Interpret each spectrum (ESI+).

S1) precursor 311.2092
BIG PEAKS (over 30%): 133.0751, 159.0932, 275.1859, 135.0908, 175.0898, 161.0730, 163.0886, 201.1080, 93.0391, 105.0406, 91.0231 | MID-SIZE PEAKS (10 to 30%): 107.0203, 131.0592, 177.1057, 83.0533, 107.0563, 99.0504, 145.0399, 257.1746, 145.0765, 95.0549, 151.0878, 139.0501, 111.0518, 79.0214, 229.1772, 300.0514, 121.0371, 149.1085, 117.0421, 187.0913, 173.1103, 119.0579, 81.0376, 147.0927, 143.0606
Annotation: By mass alone: 145.0765 C9H9N2+, 139.0501 C6H7N2O2+, 135.0908 C8H11N2+. tR 4.3 min.

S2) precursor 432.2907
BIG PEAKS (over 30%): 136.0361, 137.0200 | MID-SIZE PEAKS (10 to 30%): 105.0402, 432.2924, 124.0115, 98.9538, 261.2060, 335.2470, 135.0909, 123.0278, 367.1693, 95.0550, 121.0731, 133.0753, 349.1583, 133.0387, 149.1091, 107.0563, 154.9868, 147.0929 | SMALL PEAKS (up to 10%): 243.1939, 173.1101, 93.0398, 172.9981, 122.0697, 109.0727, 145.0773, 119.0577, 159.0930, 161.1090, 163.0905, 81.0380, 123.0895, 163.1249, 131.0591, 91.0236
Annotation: Tentative composition C29H38NO2+. A better scan would help confirm this. Much of the strong signal is not assigned to this ion. tR 4.4 min.

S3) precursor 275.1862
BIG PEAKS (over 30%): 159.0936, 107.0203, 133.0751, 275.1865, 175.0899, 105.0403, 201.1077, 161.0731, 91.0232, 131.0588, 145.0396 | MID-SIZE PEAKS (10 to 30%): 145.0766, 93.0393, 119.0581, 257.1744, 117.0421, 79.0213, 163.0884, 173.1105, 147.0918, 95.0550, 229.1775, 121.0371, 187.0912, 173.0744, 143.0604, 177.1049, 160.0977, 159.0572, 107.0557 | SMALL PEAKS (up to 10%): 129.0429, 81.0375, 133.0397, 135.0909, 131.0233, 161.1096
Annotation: Neutral losses: H2O to 257.1744. By mass alone: 147.0918 C9H11N2+, 143.0604 C9H7N2+, 135.0909 C8H11N2+. tR 4.4 min.

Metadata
Species: Clitocybe salmonilamella
Acquired on: impact HD
Study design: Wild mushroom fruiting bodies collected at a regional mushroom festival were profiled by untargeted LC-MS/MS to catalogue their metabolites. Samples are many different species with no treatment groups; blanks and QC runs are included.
Extract: methanol
Setting: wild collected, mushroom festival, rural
Material: mushroom fruiting body tissue
Dataset: Mount Pisgah Mushrooms 2019 Samples
Keywords: Mushrooms, Mount Pisgah
